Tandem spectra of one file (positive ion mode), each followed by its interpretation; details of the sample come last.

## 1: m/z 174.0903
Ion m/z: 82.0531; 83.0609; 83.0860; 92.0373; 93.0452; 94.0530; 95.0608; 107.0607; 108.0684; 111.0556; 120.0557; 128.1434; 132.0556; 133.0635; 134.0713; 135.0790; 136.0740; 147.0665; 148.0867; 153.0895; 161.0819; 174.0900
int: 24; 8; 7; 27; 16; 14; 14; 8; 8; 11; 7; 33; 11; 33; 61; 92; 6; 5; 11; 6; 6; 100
Low-mass fragments fit 83.0860 C6H11+. No confident formula. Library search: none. Retention 601 s.

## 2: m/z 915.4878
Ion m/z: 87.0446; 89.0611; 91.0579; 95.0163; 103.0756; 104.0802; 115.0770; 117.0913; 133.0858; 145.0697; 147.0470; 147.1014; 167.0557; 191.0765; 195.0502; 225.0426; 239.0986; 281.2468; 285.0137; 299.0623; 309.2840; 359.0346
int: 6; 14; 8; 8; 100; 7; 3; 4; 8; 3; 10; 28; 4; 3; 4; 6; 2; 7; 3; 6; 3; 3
Low-mass fragments fit 89.0611 C4H9O2+, 87.0446 C4H7O2+. No confident formula. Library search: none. Retention 605 s.

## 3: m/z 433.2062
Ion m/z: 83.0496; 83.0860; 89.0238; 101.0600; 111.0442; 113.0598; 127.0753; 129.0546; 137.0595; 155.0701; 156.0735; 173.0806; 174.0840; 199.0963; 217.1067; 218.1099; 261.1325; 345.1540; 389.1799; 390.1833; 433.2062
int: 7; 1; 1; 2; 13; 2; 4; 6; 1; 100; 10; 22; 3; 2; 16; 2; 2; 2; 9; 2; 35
[M+H]+ of C20H32O10; best candidate, uncertain: 1,4,7,14,17,20-hexaoxacyclohexacosane-8,13,21,26-tetrone, O=C1CCCCC(=O)OCCOCCOC(=O)CCCCC(=O)OCCOCCO1. Likely class: Carboxylic acids and derivatives. Estimated probability 0.67. Retention 607 s.
Structure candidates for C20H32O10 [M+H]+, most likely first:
1,4,7,14,17,20-hexaoxacyclohexacosane-8,13,21,26-tetrone, O=C1CCCCC(=O)OCCOCCOC(=O)CCCCC(=O)OCCOCCO1 0.67
something else 0.33
Annotated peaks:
83.0496 C5H7O+
111.0442 C6H7O2+
127.0753 C7H11O2+
129.0546 C6H9O3+
217.1067 C10H17O5+
389.1799 C18H29O9+ loss of C2H4O
433.2062 C20H33O10+ precursor

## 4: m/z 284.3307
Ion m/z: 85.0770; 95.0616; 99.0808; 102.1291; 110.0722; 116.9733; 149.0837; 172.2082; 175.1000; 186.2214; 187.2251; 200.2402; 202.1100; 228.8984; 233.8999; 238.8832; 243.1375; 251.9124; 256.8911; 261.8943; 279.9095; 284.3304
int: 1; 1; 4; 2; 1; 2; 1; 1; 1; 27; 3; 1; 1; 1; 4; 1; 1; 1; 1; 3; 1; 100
Best ion formula, uncertain: C19H42N+. A better scan would help confirm this. Estimated probability 0.81. Retention 610 s.
Annotated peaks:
102.1291 C6H16N+
172.2082 C11H26N+
186.2214 C12H28N+ loss of C7H14
200.2402 C13H30N+ loss of C6H12
284.3304 C19H42N+ precursor

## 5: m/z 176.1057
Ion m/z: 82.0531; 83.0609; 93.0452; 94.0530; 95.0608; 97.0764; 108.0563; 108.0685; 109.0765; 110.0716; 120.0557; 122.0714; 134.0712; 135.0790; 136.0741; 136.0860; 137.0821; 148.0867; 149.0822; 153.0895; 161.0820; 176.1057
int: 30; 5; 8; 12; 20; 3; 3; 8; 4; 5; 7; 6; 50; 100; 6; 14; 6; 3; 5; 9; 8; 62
Formula candidates: C11H14NO+ 0.36. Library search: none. Retention 612 s.

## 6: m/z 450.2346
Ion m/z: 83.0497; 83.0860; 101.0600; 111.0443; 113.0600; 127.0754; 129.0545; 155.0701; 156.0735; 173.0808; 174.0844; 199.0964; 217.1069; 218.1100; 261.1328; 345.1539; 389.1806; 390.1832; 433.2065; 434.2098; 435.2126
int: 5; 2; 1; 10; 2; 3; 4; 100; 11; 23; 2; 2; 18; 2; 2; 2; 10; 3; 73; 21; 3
Likely 1,4,7,14,17,20-hexaoxacyclohexacosane-8,13,21,26-tetrone, O=C1CCCCC(=O)OCCOCCOC(=O)CCCCC(=O)OCCOCCO1 (C20H32O10, [M+NH4]+). Likely class: Carboxylic acids and derivatives. Estimated probability 0.74. Retention 615 s.
Structure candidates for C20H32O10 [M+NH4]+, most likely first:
1,4,7,14,17,20-hexaoxacyclohexacosane-8,13,21,26-tetrone, O=C1CCCCC(=O)OCCOCCOC(=O)CCCCC(=O)OCCOCCO1 0.74
something else 0.26
Annotated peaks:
83.0497 C5H7O+
111.0443 C6H7O2+
129.0545 C6H9O3+
217.1069 C10H17O5+
389.1806 C18H29O9+ loss of C2H7NO
433.2065 C20H33O10+ loss of NH3

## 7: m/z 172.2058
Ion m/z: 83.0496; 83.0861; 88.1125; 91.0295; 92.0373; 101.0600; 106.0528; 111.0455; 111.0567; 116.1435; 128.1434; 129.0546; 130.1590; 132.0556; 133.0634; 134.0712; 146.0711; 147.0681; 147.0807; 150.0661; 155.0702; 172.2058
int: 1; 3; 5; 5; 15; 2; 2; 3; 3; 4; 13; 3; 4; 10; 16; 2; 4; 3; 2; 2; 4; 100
Best ion formula, uncertain: C11H26N+. This spectrum alone may not be enough to confirm it. Retention 616 s.

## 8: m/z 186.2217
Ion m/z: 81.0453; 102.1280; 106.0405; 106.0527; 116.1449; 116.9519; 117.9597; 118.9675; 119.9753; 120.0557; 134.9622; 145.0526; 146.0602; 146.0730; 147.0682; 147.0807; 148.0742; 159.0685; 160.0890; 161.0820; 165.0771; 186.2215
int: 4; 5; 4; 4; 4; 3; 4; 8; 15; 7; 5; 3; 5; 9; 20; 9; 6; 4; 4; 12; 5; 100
Best ion formula, uncertain: C12H28N+. Possibly formed in the source. Retention 617 s.

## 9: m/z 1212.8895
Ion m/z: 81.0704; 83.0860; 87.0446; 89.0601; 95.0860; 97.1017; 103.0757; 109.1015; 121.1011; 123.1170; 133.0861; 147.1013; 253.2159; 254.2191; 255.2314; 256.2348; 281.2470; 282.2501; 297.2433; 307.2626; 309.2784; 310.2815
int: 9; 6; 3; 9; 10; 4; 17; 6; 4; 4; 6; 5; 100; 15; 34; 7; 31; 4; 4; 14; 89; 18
Low-mass fragments fit 89.0601 C4H9O2+, 83.0860 C6H11+. No confident formula. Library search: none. Retention 622 s.

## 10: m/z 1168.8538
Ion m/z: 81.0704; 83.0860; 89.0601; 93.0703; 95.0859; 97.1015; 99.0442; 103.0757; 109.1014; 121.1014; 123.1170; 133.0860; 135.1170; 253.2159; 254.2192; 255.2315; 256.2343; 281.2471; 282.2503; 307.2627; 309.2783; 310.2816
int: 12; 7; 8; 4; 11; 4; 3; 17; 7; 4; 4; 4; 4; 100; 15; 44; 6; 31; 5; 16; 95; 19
Low-mass fragments fit 89.0601 C4H9O2+, 83.0860 C6H11+. No confident formula. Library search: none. Retention 624 s.

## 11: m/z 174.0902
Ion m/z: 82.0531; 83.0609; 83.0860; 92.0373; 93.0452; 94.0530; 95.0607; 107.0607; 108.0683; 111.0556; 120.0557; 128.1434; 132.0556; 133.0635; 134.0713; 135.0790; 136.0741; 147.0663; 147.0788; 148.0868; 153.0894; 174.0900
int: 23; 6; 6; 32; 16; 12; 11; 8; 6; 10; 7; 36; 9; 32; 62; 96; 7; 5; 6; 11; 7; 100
Low-mass fragments fit 83.0860 C6H11+. No confident formula. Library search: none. Retention 624 s.

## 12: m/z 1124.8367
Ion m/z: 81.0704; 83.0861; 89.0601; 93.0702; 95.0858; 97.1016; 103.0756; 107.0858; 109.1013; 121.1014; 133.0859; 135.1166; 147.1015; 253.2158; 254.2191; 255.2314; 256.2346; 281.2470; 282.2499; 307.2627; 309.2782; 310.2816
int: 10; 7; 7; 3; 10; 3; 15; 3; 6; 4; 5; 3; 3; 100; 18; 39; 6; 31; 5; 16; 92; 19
Low-mass fragments fit 89.0601 C4H9O2+, 83.0861 C6H11+. No confident formula. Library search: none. Retention 626 s.

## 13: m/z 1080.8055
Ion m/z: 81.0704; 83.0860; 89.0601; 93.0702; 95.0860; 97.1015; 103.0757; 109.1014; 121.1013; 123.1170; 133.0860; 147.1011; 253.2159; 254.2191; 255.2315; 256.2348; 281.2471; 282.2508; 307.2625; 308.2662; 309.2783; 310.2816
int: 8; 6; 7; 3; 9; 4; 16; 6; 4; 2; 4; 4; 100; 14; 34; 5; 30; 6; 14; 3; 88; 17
Low-mass fragments fit 89.0601 C4H9O2+, 83.0860 C6H11+. No confident formula. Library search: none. Retention 628 s.

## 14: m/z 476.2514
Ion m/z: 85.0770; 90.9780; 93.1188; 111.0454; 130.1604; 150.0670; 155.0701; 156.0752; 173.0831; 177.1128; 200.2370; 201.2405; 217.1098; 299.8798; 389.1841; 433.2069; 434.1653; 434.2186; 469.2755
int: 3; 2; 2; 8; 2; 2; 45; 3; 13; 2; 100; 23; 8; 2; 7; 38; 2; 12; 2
Formula candidates: C22H38NO10+ 0.20. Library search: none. Retention 629 s.

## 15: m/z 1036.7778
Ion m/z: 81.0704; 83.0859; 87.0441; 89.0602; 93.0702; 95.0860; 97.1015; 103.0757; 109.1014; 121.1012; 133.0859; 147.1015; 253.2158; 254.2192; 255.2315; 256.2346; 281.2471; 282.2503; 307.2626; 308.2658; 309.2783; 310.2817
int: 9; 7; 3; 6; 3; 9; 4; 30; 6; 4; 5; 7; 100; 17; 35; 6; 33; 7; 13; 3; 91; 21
Low-mass fragments fit 89.0602 C4H9O2+, 83.0859 C6H11+. No confident formula. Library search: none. Retention 630 s.

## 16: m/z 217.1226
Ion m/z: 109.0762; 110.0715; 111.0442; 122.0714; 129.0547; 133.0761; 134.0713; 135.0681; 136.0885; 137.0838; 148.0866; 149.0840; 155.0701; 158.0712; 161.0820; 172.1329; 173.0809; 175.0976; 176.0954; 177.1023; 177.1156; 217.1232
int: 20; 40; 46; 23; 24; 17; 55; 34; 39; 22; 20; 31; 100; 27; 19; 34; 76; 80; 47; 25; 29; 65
No confident formula. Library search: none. Retention 631 s.

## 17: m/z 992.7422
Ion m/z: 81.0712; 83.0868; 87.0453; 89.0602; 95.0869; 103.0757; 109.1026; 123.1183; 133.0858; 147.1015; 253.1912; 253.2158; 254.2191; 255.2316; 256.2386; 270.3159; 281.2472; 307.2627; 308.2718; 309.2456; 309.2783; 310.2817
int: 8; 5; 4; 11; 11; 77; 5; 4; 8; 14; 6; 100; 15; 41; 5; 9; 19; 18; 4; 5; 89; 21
Low-mass fragments fit 95.0869 C7H11+, 89.0602 C4H9O2+, 83.0868 C6H11+, 81.0712 C6H9+. No confident formula. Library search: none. Retention 635 s.

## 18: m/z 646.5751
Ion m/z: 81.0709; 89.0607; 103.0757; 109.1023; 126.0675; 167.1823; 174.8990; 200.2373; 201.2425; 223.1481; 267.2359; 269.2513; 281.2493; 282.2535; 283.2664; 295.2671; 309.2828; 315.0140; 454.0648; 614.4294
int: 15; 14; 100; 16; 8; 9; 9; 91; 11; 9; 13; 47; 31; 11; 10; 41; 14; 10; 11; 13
Best ion formula, uncertain: C41H76NO4+. A better scan would help confirm this. Estimated probability 0.68. Retention 635 s.
Annotated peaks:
81.0709 C6H9+
103.0757 C5H11O2+
109.1023 C8H13+
200.2373 C13H30N+
223.1481 C17H19+
269.2513 C17H33O2+
281.2493 C18H33O2+
283.2664 C18H35O2+
295.2671 C19H35O2+
309.2828 C20H37O2+

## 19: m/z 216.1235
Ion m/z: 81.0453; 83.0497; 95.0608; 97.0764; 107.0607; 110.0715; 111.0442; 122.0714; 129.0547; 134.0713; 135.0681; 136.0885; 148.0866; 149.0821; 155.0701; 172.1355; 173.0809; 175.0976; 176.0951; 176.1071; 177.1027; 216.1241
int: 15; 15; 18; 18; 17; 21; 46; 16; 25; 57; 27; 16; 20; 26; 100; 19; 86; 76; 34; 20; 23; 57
Best ion formula, uncertain: C9H15N5Na+. Another ion of the same compound would help confirm this. Estimated probability 0.79. Retention 638 s.
Annotated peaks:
81.0453 C4H5N2+
95.0608 C5H7N2+
97.0764 C5H9N2+
107.0607 C6H7N2+
110.0715 C5H8N3+
122.0714 C6H8N3+ loss of C3H7N2Na
134.0713 C7H8N3+ loss of C2H7N2Na
135.0681 C6H7N4+ loss of C3H8NNa
136.0885 C7H10N3+ loss of C2H5N2Na
216.1241 C9H15N5Na+ precursor

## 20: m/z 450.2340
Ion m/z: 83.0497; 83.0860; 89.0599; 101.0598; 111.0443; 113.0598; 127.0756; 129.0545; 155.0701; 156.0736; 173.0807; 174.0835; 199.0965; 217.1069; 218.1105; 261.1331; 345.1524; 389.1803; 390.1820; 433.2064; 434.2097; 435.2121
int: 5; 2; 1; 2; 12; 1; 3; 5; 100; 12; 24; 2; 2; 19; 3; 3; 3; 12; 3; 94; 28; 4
Likely 1,4,7,14,17,20-hexaoxacyclohexacosane-8,13,21,26-tetrone, O=C1CCCCC(=O)OCCOCCOC(=O)CCCCC(=O)OCCOCCO1 (C20H32O10, [M+NH4]+). Likely class: Carboxylic acids and derivatives. Estimated probability 0.74. Retention 638 s.
Structure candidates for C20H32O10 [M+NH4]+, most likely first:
1,4,7,14,17,20-hexaoxacyclohexacosane-8,13,21,26-tetrone, O=C1CCCCC(=O)OCCOCCOC(=O)CCCCC(=O)OCCOCCO1 0.74
something else 0.26
Annotated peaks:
83.0497 C5H7O+
111.0443 C6H7O2+
129.0545 C6H9O3+
217.1069 C10H17O5+
389.1803 C18H29O9+ loss of C2H7NO
433.2064 C20H33O10+ loss of NH3

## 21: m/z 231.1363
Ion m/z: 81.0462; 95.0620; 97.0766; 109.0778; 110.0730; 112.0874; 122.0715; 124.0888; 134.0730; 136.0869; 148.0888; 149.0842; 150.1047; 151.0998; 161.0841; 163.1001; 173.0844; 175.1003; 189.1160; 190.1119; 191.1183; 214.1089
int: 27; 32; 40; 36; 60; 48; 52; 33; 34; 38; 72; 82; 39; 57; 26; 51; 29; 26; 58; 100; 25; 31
Precursor loses NH3 to 214.1089. Low-mass fragments fit 109.0778 C6H9N2+, 95.0620 C5H7N2+, 81.0462 C4H5N2+. No confident formula. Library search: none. Retention 639 s.

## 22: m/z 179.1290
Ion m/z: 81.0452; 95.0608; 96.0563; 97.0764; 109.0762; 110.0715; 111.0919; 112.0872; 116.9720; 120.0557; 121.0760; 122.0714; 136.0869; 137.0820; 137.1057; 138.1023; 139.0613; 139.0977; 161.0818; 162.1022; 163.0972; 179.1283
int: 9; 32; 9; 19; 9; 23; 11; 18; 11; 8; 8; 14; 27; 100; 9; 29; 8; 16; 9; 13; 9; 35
Composition C9H15N4+; not identified further. A better scan would help confirm this. Estimated probability 0.97. Retention 639 s.
Annotated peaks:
81.0452 C4H5N2+ loss of C5H10N2
95.0608 C5H7N2+ loss of C4H8N2
96.0563 C4H6N3+ loss of C5H9N
97.0764 C5H9N2+ loss of C4H6N2
109.0762 C6H9N2+ loss of C3H6N2
110.0715 C5H8N3+ loss of C4H7N
111.0919 C6H11N2+ loss of C3H4N2
112.0872 C5H10N3+ loss of C4H5N
120.0557 C6H6N3+ loss of C3H9N
121.0760 C7H9N2+ loss of C2H6N2
122.0714 C6H8N3+ loss of C3H7N
136.0869 C7H10N3+ loss of C2H5N
137.0820 C6H9N4+ loss of C3H6
138.1023 C7H12N3+ loss of C2H3N
139.0977 C6H11N4+ loss of C3H4
162.1022 C9H12N3+ loss of NH3
163.0972 C8H11N4+ loss of CH4
179.1283 C9H15N4+ precursor

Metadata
Organism: Homo sapiens
Mass spectrometer: Q Exactive
Preparation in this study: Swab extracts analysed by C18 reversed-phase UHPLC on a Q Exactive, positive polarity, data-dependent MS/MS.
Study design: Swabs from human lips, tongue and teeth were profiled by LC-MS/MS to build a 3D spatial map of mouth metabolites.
Material: mouth swab
Method: C18 RP-UHPLC, Q Exactive, positive mode
Dataset: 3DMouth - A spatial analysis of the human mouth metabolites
